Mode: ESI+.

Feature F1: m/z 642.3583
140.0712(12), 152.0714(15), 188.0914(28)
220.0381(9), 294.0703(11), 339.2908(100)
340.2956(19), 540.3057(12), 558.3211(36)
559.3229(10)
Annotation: Fragments with one fitting formula: 152.0714 C8H10NO2+, 140.0712 C7H10NO2+. No confident formula. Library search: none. Observed at 6.4 min.

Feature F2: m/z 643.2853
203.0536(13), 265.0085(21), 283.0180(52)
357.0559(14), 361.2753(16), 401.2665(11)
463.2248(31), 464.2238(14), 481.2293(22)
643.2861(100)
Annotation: The ion is C29H49NaO12P+. Class: Glycerophospholipids. Estimated probability 0.99. Observed at 6.2 min.
Assigned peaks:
  m/z 203.0536 C6H12NaO6+
  m/z 265.0085 C6H11NaO8P+
  m/z 357.0559 C9H19NaO11P+
  m/z 361.2753 C23H37O3+
  m/z 463.2248 C23H37NaO6P+
  m/z 643.2861 C29H49NaO12P+ precursor

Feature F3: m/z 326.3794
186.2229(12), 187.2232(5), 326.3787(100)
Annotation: Didecyl-dimethylammonium, CCCCCCCCCC[N+](C)(C)CCCCCCCCCC or a close isomer (C22H48N, [M]+). Class: Organonitrogen compounds. Estimated probability 0.96. Observed at 7.5 min.
Candidates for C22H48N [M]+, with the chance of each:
  Didecyl-dimethylammonium, CCCCCCCCCC[N+](C)(C)CCCCCCCCCC, p=0.96
  not listed, p=0.04
Assigned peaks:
  m/z 186.2229 C12H28N+
  m/z 326.3787 C22H48N+ precursor

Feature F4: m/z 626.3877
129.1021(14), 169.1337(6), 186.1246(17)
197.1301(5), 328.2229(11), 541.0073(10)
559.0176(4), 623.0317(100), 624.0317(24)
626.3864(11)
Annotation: C29H52N7O8+; most likely C29H51N7O8 as [M+H]+. No structure assigned. Some main peaks are unassigned, so the spectrum may be mixed. Observed at 3.1 min.

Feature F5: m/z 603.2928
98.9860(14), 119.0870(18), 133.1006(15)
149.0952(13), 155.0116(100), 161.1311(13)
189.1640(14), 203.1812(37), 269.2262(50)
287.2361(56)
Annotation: No confident formula. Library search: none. Observed at 6.1 min.

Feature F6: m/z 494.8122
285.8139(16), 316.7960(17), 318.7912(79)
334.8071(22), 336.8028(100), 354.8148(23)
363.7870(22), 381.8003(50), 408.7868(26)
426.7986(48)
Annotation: Likely inorganic or metal-containing ion. Estimated probability 0.80. Observed at 11.0 min.

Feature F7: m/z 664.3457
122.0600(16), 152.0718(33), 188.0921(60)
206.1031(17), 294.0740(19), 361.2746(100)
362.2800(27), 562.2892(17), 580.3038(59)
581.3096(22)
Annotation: C31H55NO12P+; most likely C31H54NO12P as [M+H]+. No structure assigned. Estimated probability 0.80. Observed at 6.1 min.
Candidates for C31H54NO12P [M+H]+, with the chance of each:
  CCCCCC=CCC=CCC=CCC=CCCCC(=O)OC(CO)COP(=O)(O)OCCNCC1(O)OCC(O)C(O)C1O (in silico), p=0.13
  CCCCCC=CCC=CCC=CCC=CCCCC(=O)OCC(O)COP(=O)(O)OCCNCC1(O)OCC(O)C(O)C1O (in silico), p=0.06
  not listed, p=0.81
Assigned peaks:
  m/z 122.0600 C7H8NO+
  m/z 152.0718 C8H10NO2+
  m/z 188.0921 C8H14NO4+
  m/z 206.1031 C8H16NO5+
  m/z 294.0740 C10H17NO7P+
  m/z 361.2746 C23H37O3+
  m/z 580.3038 C30H47NO8P+ loss of CH8O4

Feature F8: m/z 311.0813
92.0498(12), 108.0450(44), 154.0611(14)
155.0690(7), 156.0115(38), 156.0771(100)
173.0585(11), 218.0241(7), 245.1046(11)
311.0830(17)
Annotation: Likely Sulfadimethoxine, COc1cc(NS(=O)(=O)c2ccc(N)cc2)nc(OC)n1 (C12H14N4O4S, [M+H]+). Estimated probability 0.79. Observed at 3.9 min.
Candidates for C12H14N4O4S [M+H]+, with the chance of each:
  Sulfadimethoxine, COc1cc(NS(=O)(=O)c2ccc(N)cc2)nc(OC)n1, p=0.79
  sulphamoprine, COc1cc(OC)nc(NS(=O)(=O)c2ccc(N)cc2)n1, p=0.09
  Sulfadoxine, COc1ncnc(NS(=O)(=O)c2ccc(N)cc2)c1OC, p=0.05
  not listed, p=0.07
Assigned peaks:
  m/z 92.0498 C6H6N+ from *c1ccc(N)cc1
  m/z 108.0450 C6H6NO+
  m/z 154.0611 C6H8N3O2+ from *Nc1cc(OC)nc(OC)n1
  m/z 156.0115 C6H6NO2S+ from *S(=O)(=O)c1ccc(N)cc1
  m/z 156.0771 C6H10N3O2+ from *Nc1cc(OC)nc(OC)n1
  m/z 173.0585 C9H7N3O+•
  m/z 218.0241 C6H8N3O4S+ from *S(=O)(=O)Nc1cc(OC)nc(OC)n1
  m/z 245.1046 C12H13N4O2+ loss of H2O2S
  m/z 311.0830 C12H15N4O4S+ precursor

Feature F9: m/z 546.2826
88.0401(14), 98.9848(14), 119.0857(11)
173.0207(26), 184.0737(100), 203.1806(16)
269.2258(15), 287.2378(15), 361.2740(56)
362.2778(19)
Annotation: Tentatively the lipid LPS 20:4 (C26H44NO9P, [M+H]+). Estimated probability 0.58. Observed at 6.2 min.
Assigned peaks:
  m/z 88.0401 C3H6NO2+
  m/z 98.9848 H4O4P+
  m/z 119.0857 C9H11+
  m/z 173.0207 C3H10O6P+
  m/z 184.0737 C5H15NO4P+
  m/z 203.1806 C15H23+
  m/z 287.2378 C20H31O+
  m/z 361.2740 C23H37O3+

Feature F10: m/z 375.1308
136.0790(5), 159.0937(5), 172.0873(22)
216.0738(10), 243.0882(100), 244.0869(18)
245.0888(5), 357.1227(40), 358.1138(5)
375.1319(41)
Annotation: C17H19N4O6+; most likely C17H18N4O6 as [M+H]+. No structure assigned. Class: Pteridines and derivatives. Estimated probability 0.85. Observed at 2.9 min.
Candidates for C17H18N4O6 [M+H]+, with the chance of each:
  Vitamin B2 aldehyde, Cc1cc2nc3c(=O)[nH]c(=O)nc-3n(CC(O)C(O)C(O)C=O)c2cc1C, p=0.17
  1-(a-ribofuranosyl)-lumichrome, Cc1cc2nc3c(=O)[nH]c(=O)n(C4OC(CO)C(O)C4O)c3nc2cc1C, p=0.06
  Cc1cc2nc3c(=O)[nH]c(=O)nc-3n(CC3OC(O)C(O)C3O)c2cc1C, p=0.04
  not listed, p=0.73
Assigned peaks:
  m/z 172.0873 C10H10N3+
  m/z 243.0882 C12H11N4O2+
  m/z 244.0869 C16H10N3+
  m/z 375.1319 C17H19N4O6+ precursor

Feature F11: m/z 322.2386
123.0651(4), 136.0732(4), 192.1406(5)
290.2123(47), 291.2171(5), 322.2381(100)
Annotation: C19H32NO3+; most likely C19H31NO3 as [M+H]+. No structure assigned. Estimated probability 0.75. Observed at 4.8 min.
Candidates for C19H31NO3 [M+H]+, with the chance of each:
  methyl 12-(4-hydroxyanilino)dodecanoate, COC(=O)CCCCCCCCCCCNc1ccc(O)cc1, p=0.11
  CCCCCC(=O)c1c(C(C)C)[nH]c(CCCC)c1C(=O)OC, p=0.06
  methyl 11-[4-(methylamino)phenoxy]undecanoate, CNc1ccc(OCCCCCCCCCCC(=O)OC)cc1, p=0.06
  not listed, p=0.77
Assigned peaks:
  m/z 290.2123 C18H28NO2+ loss of CH4O
  m/z 322.2381 C19H32NO3+ precursor

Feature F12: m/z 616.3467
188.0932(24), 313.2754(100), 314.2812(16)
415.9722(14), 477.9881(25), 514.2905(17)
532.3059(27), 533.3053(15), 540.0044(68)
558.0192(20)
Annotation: C27H55NO12P+; most likely C27H54NO12P as [M+H]+. No structure assigned. Observed at 6.3 min.

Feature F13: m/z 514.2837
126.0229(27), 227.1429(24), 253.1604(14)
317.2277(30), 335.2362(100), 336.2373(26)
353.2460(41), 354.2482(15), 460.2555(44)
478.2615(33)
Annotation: The ion is C26H44NO7S+. Observed at 4.1 min.

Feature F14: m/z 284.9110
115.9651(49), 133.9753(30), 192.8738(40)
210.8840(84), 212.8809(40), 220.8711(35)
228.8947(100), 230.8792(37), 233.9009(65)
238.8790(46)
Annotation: Likely inorganic or metal-containing ion. Estimated probability 0.80. Observed at 10.9 min.

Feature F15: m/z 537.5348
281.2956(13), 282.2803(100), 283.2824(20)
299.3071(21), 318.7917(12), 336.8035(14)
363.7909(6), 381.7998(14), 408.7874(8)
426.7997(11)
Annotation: [M+H]+ of C34H68N2O2; a weak lead is N-[2-(hexadecanoylamino)ethyl]hexadecanamide, CCCCCCCCCCCCCCCC(=O)NCCNC(=O)CCCCCCCCCCCCCCC or something close to it. Estimated probability 0.66. Observed at 11.3 min.
Candidates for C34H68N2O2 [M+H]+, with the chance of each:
  N-[2-(hexadecanoylamino)ethyl]hexadecanamide, CCCCCCCCCCCCCCCC(=O)NCCNC(=O)CCCCCCCCCCCCCCC, p=0.66
  not listed, p=0.34
Assigned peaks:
  m/z 281.2956 C18H37N2+
  m/z 282.2803 C18H36NO+
  m/z 299.3071 C18H39N2O+

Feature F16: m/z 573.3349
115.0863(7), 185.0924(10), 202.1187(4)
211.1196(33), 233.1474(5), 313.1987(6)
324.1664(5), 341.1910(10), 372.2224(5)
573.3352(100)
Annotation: C24H45N8O8+; most likely C24H44N8O8 as [M+H]+. No structure assigned. Estimated probability 0.73. Observed at 2.9 min.
Assigned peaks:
  m/z 115.0863 C5H11N2O+
  m/z 185.0924 C8H13N2O3+
  m/z 202.1187 C8H16N3O3+
  m/z 211.1196 C9H15N4O2+
  m/z 341.1910 C9H25N8O6+
  m/z 372.2224 C11H30N7O7+
  m/z 573.3352 C24H45N8O8+ precursor

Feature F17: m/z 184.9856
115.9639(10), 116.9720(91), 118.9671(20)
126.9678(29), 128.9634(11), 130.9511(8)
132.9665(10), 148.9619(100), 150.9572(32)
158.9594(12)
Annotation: Likely inorganic or metal-containing ion. Estimated probability 0.80. Observed at 11.0 min.

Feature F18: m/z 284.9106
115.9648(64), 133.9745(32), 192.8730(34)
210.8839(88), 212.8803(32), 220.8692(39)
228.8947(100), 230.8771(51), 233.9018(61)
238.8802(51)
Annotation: Likely inorganic or metal-containing ion. Estimated probability 0.80. Observed at 10.4 min.

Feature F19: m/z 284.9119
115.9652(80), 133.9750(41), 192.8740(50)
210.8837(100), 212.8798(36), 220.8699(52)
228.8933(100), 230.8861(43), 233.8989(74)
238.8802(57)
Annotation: Likely inorganic or metal-containing ion. Estimated probability 0.80. Observed at 11.5 min.

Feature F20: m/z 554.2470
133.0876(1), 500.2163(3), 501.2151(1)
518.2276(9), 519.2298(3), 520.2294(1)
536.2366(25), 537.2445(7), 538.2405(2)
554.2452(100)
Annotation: Losses from the precursor: H2O to 536.2366, 2 H2O to 518.2276, 3 H2O to 500.2163. No confident formula. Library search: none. Observed at 4.0 min.

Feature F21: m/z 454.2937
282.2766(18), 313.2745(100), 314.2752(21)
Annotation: The ion is C21H45NO7P+. Class: Glycerophospholipids. Estimated probability 1.00. Observed at 6.5 min.
Assigned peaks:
  m/z 313.2745 C19H37O3+

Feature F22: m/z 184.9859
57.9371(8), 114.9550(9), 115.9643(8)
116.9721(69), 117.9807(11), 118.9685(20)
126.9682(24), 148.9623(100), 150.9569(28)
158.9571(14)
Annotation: Likely inorganic or metal-containing ion. Estimated probability 0.80. Observed at 10.5 min.

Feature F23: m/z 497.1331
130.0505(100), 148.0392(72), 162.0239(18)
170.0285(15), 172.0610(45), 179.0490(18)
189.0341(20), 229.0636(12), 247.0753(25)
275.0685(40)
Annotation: C20H25N4O9S+; most likely C20H24N4O9S as [M+H]+. No structure assigned. Class: Carboxylic acids and derivatives. Estimated probability 0.81. Observed at 2.9 min.
Candidates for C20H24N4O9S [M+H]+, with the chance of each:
  CC(=O)NC(CCC(=O)NC(CSC(=O)c1ccccc1NC=O)C(=O)NCC(=O)O)C(=O)O (in silico), p=0.10
  not listed, p=0.90
Assigned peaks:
  m/z 130.0505 C5H8NO3+
  m/z 148.0392 C8H6NO2+
  m/z 172.0610 C7H10NO4+

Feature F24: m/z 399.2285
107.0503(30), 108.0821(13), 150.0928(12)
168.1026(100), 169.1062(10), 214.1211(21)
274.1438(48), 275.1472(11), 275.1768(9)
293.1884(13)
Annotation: C23H31N2O4+; most likely C23H30N2O4 as [M+H]+. No structure assigned. This scan alone may not settle the call. Estimated probability 0.79. Observed at 4.8 min.
Assigned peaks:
  m/z 107.0503 C7H7O+
  m/z 108.0821 C7H10N+
  m/z 150.0928 C9H12NO+
  m/z 168.1026 C9H14NO2+
  m/z 274.1438 C16H20NO3+
  m/z 275.1768 C16H23N2O2+

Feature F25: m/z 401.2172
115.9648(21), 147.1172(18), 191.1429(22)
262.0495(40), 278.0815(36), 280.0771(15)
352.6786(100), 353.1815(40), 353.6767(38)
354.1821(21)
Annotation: Likely metal adduct ion. Estimated probability 0.53. Observed at 11.4 min.

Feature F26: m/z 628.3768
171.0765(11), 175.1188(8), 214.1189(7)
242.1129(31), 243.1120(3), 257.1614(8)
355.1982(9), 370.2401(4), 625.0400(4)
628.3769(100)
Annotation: C27H50N9O8+; most likely C27H49N9O8 as [M+H]+. No structure assigned. Estimated probability 0.80. Observed at 3.0 min.
Assigned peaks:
  m/z 171.0765 C7H11N2O3+
  m/z 175.1188 C6H15N4O2+
  m/z 214.1189 C9H16N3O3+
  m/z 242.1129 C8H14N6O3+•
  m/z 257.1614 C11H21N4O3+
  m/z 355.1982 C16H27N4O5+
  m/z 628.3769 C27H50N9O8+ precursor

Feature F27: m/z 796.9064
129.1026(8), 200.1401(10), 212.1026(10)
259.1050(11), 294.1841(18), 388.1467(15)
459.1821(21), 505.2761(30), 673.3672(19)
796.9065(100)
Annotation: Fragments with one fitting formula: 129.1026 C6H13N2O+. No confident formula. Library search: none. Observed at 3.2 min.

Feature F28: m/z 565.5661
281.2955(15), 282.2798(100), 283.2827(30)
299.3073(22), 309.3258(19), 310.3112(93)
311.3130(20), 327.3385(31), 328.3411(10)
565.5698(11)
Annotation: [M+H]+ of C36H72N2O2; probably N-[2-(hexadecanoylamino)ethyl]octadecanamide, CCCCCCCCCCCCCCCCCC(=O)NCCNC(=O)CCCCCCCCCCCCCCC or a near isomer. Class: Fatty Acyls. Estimated probability 0.73. Observed at 9.4 min.
Candidates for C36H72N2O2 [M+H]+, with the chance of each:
  N-[2-(hexadecanoylamino)ethyl]octadecanamide, CCCCCCCCCCCCCCCCCC(=O)NCCNC(=O)CCCCCCCCCCCCCCC, p=0.73
  not listed, p=0.27
Assigned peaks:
  m/z 281.2955 C18H37N2+
  m/z 282.2798 C18H36NO+
  m/z 299.3073 C18H39N2O+
  m/z 310.3112 C20H40NO+
  m/z 327.3385 C20H43N2O+
  m/z 565.5698 C36H73N2O2+ precursor

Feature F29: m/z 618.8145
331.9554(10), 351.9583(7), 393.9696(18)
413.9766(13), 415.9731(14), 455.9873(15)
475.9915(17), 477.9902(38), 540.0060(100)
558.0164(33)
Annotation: Likely inorganic or metal-containing ion. Estimated probability 0.80. Observed at 3.4 min.

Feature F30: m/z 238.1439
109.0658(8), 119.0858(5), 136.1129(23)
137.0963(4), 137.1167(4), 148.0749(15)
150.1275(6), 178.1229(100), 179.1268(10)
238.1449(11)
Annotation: C13H20NO3+; most likely C13H19NO3 as [M+H]+. No structure assigned. Estimated probability 0.85. Observed at 5.0 min.
Assigned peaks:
  m/z 109.0658 C7H9O+
  m/z 119.0858 C9H11+
  m/z 136.1129 C9H14N+
  m/z 137.0963 C9H13O+
  m/z 150.1275 C10H16N+ loss of C3H4O3
  m/z 178.1229 C11H16NO+ loss of C2H4O2
  m/z 238.1449 C13H20NO3+ precursor

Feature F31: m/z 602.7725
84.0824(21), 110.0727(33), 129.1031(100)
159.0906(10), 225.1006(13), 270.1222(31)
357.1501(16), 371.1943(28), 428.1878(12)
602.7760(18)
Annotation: Fragments with one fitting formula: 129.1031 C6H13N2O+. No confident formula. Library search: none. Observed at 2.9 min.

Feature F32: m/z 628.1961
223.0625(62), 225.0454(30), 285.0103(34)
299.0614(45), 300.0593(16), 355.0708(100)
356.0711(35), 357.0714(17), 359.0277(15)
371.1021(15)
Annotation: Likely siloxane background ion. Estimated probability 0.95. Observed at 9.1 min.

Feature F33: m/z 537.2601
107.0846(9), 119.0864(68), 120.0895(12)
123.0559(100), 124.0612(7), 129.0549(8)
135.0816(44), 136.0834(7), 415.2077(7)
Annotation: Fragments with one fitting formula: 135.0816 C9H11O+, 129.0549 C6H9O3+, 123.0559 C6H7N2O+, 119.0864 C9H11+. No confident formula. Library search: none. Observed at 5.8 min.

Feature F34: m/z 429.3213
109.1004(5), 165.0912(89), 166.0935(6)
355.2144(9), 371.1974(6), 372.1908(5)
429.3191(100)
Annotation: Ranked ion formulas (unconfirmed): C24H45O6+ (score 0.33, explains 44%). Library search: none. Observed at 7.4 min.

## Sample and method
Source: Mus musculus
Instrument: impact
Study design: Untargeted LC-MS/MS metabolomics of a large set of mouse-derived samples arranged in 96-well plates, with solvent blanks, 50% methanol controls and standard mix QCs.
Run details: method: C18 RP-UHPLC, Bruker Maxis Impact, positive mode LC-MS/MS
